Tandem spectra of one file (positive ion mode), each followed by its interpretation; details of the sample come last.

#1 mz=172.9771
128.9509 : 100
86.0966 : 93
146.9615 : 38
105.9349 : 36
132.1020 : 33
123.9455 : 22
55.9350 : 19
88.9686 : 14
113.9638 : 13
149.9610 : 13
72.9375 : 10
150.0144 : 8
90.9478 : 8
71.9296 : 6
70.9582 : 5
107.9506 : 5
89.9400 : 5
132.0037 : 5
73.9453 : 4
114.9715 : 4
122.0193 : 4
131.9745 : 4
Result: Likely inorganic or metal-containing ion. RT 52 s.

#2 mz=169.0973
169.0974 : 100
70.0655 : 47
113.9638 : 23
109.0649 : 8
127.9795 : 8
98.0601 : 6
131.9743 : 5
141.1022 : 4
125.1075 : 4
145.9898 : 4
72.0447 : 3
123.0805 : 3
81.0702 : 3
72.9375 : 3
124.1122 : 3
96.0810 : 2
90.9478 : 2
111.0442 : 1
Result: [M+H]+ of C8H12N2O2; best candidate, uncertain: Cyclo(-Ala-Pro), CC1N=C(O)C2CCCN2C1=O. RT 44 s.
Candidates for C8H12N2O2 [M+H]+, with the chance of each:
- Cyclo(-Ala-Pro), CC1N=C(O)C2CCCN2C1=O 70%
- other 30%

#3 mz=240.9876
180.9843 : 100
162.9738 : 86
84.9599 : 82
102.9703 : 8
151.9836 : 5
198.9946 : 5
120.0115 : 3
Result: Likely inorganic or metal-containing ion. RT 43 s.

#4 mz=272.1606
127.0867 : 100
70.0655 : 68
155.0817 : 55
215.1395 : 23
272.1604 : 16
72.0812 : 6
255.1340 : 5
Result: Tentatively Gly-Pro-Val, CC(C)C(NC(=O)C1CCCN1C(=O)CN)C(=O)O or a related isomer (C12H21N3O4, [M+H]+). Likely class: Polypeptides. RT 55 s.
Candidates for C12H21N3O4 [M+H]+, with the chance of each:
- Gly-Pro-Val, CC(C)C(NC(=O)C1CCCN1C(=O)CN)C(=O)O 57%
- other 43%

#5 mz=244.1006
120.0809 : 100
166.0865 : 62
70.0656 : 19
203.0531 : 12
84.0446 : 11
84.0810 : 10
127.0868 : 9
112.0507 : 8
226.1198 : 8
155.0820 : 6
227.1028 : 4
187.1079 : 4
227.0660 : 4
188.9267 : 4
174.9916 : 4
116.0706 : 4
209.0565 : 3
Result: Tentative formulas, best first: C11H18NO3S+ 0.54. If right, neutral C11H17NO3S, [M+H]+. Under C11H18NO3S+: fragment formulas: 166.0865 C9H12NO2+, 120.0809 C8H10N+, 84.0810 C5H10N+, 84.0446 C4H6NO+, 70.0656 C4H8N+. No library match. RT 45 s.

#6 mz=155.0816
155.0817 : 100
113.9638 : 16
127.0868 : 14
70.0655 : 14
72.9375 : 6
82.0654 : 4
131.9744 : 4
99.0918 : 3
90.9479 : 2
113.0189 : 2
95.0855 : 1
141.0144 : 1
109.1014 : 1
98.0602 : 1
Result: Mass differences fit CO to 127.0868. Peaks explained: 127.0868 C6H11N2O+, 99.0918 C5H11N2+, 82.0654 C5H8N+, 70.0655 C4H8N+. Ion formula C7H11N2O2+; adduct and structure open. Likely class: Carboxylic acids and derivatives. RT 51 s.

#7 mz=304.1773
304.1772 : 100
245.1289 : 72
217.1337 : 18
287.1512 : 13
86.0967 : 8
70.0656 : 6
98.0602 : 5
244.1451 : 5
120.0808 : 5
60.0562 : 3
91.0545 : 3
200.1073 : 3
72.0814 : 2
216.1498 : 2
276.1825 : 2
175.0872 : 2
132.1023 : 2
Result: Mass differences fit NH3 to 287.1512. Fragment formulas: 245.1289 C14H17N2O2+, 217.1337 C13H17N2O+. [M+H]+ of C15H21N5O2; probably N=C(N)NCCCC1NC(=O)C(Cc2ccccc2)NC1=O or a near isomer. RT 74 s.
Candidates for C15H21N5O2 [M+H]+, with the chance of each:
- N=C(N)NCCCC1NC(=O)C(Cc2ccccc2)NC1=O 74%
- other 26%

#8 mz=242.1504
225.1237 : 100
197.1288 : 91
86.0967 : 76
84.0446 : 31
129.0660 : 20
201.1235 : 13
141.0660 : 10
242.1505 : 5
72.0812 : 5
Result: Mass differences fit NH3 to 225.1237, CH3NO to 197.1288. Fragment formulas: 225.1237 C11H17N2O3+, 197.1288 C10H17N2O2+. Tentatively CC(C)CC1NC(=O)C(CCC(N)=O)NC1=O or a related isomer (C11H19N3O3, [M+H]+). RT 83 s.
Candidates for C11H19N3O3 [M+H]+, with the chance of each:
- CC(C)CC1NC(=O)C(CCC(N)=O)NC1=O 64%
- 3-(5-butan-2-yl-3,6-dioxopiperazin-2-yl)propanamide, CCC(C)C1NC(=O)C(CCC(N)=O)NC1=O (in silico) 3%
- other 33%

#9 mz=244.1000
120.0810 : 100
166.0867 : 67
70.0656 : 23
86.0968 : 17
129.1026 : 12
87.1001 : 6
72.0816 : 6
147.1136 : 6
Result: Fragments with one fitting formula: 166.0867 C9H12NO2+, 120.0810 C8H10N+, 86.0968 C5H12N+, 70.0656 C4H8N+. Commonly read as 120.0810 (phenylalanine immonium), 86.0968 (leucine or isoleucine immonium), 70.0656 (proline immonium), though other structures fit. Tentative formulas, best first: C11H18NO3S+ 0.39. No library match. RT 65 s.

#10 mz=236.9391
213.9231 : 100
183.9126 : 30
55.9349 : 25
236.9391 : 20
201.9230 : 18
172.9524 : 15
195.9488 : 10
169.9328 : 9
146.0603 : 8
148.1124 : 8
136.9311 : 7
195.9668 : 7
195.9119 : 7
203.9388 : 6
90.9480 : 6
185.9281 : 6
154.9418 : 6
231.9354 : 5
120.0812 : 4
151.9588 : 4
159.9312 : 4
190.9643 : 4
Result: Likely inorganic or metal-containing ion. RT 82 s.

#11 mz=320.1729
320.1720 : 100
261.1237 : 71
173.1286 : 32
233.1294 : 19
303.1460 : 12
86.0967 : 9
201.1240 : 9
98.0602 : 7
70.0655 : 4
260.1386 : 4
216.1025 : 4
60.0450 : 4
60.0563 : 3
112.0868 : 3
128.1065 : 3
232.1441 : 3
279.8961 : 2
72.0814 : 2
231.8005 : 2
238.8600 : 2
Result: Mass differences fit NH3 to 303.1460. Fragment formulas: 303.1460 C15H19N4O3+, 261.1237 C14H17N2O3+, 233.1294 C13H17N2O2+, 201.1240 C9H17N2O3+, 173.1286 C8H17N2O2+, 86.0967 C5H12N+. [M+H]+ of C15H21N5O3; probably N=C(N)NCCCC1NC(=O)C(Cc2ccc(O)cc2)NC1=O or a near isomer. RT 54 s.
Candidates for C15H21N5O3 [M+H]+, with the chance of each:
- N=C(N)NCCCC1NC(=O)C(Cc2ccc(O)cc2)NC1=O 71%
- other 29%

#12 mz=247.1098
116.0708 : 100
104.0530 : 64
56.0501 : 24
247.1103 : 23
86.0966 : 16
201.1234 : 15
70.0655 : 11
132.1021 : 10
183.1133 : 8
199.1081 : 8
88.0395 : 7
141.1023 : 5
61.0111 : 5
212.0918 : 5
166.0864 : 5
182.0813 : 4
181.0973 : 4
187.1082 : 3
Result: Fragments with one fitting formula: 132.1021 C6H14NO2+, 116.0708 C5H10NO2+, 88.0395 C3H6NO2+, 86.0966 C5H12N+, 70.0655 C4H8N+. Commonly read as 86.0966 (leucine or isoleucine immonium), though other structures fit. No formula scored well. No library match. RT 64 s.

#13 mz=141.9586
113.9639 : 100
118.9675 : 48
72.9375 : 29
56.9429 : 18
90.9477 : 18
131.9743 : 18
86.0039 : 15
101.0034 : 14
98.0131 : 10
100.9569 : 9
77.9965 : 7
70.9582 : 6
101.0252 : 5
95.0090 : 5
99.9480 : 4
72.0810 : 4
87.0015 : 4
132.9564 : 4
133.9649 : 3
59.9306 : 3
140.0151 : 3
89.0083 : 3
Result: Likely inorganic or metal-containing ion. RT 55 s.

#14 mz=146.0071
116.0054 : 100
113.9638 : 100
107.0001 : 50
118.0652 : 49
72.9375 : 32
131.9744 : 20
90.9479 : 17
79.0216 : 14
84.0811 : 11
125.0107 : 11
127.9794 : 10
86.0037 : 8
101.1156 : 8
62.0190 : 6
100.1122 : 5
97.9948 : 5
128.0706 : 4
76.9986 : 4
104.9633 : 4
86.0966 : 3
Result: No formula scored well. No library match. RT 44 s.

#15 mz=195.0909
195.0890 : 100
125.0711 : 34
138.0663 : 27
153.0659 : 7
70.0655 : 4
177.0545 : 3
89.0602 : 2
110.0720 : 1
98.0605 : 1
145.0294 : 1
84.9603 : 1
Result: Fragments with one fitting formula: 70.0655 C4H8N+. No formula scored well. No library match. RT 58 s.

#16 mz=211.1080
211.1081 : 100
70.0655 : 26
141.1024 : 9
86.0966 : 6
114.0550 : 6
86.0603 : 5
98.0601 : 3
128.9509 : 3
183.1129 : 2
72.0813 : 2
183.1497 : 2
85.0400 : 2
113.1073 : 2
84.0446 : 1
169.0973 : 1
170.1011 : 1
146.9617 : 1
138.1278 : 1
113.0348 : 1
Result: Assigned ions: 141.1024 C7H13N2O+, 114.0550 C5H8NO2+, 98.0601 C5H8NO+, 86.0966 C5H12N+, 86.0603 C4H8NO+, 70.0655 C4H8N+. Tentatively Cyclic-Pro-hyp, O=C1C2CC(O)CN2C(=O)C2CCCN12 or a related isomer (C10H14N2O3, [M+H]+). RT 73 s.
Candidates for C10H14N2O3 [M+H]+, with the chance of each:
- Cyclic-Pro-hyp, O=C1C2CC(O)CN2C(=O)C2CCCN12 69%
- other 31%

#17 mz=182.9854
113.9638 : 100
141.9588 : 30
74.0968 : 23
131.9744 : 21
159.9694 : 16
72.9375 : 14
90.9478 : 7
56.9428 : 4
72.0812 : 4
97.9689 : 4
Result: Likely inorganic or metal-containing ion. RT 47 s.

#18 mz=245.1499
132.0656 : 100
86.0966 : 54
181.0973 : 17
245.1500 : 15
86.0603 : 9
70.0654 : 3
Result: Assigned ions: 181.0973 C9H13N2O2+, 132.0656 C5H10NO3+, 86.0966 C5H12N+, 86.0603 C4H8NO+. Tentatively CC(C)CC(N)C(=O)N1CC(O)CC1C(=O)O or a related isomer (C11H20N2O4, [M+H]+). RT 53 s.
Candidates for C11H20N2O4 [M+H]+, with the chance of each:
- CC(C)CC(N)C(=O)N1CC(O)CC1C(=O)O 69%
- isoleucyl-hydroxyproline, CCC(C)C(N)C(=O)N1CC(O)CC1C(=O)O 13%
- other 18%

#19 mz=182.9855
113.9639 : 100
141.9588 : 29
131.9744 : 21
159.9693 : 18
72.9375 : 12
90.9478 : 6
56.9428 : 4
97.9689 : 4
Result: Likely inorganic or metal-containing ion. RT 82 s.

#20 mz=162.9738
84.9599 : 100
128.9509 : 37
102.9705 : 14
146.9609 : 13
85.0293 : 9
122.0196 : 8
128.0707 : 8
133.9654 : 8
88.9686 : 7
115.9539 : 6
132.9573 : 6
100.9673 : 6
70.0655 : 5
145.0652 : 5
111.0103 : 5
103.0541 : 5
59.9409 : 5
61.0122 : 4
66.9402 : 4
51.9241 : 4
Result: Likely inorganic or metal-containing ion. RT 46 s.

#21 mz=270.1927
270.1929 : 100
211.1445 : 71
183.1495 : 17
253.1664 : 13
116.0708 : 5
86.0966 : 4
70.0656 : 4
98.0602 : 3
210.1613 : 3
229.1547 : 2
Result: Mass differences fit NH3 to 253.1664. Fragment formulas: 253.1664 C12H21N4O2+, 211.1445 C11H19N2O2+, 183.1495 C10H19N2O+, 116.0708 C5H10NO2+, 86.0966 C5H12N+, 70.0656 C4H8N+. Tentatively cyclo(L-Leu-Arg), CC(C)CC1NC(=O)C(CCCNC(=N)N)NC1=O or a related isomer (C12H23N5O2, [M+H]+). Likely class: Carboxylic acids and derivatives. RT 69 s.
Candidates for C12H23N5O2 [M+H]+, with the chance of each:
- cyclo(L-Leu-Arg), CC(C)CC1NC(=O)C(CCCNC(=N)N)NC1=O 36%
- CCC(C)C1NC(=O)C(CCCNC(=N)N)NC1=O (in silico) 8%
- other 56%

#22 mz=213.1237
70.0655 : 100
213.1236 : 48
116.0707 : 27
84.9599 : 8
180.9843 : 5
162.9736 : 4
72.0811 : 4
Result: Fragment formulas: 116.0707 C5H10NO2+, 70.0655 C4H8N+. Tentatively Pro-Pro, O=C(O)C1CCCN1C(=O)C1CCCN1 or a related isomer (C10H16N2O3, [M+H]+). RT 50 s.
Candidates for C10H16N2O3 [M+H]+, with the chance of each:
- Pro-Pro, O=C(O)C1CCCN1C(=O)C1CCCN1 58%
- other 42%

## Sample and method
Organism or sample type: Parabacteroides distasonis
Acquired on: Q Exactive
Study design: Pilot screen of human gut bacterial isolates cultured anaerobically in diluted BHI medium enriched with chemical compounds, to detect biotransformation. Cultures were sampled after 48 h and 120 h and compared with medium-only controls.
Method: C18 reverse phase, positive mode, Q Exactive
Time: 120 h
Extract: methanol-water (4:1)
Medium: diluted BHI (5x) with added chemical compounds
Setting: anaerobic culture
Study: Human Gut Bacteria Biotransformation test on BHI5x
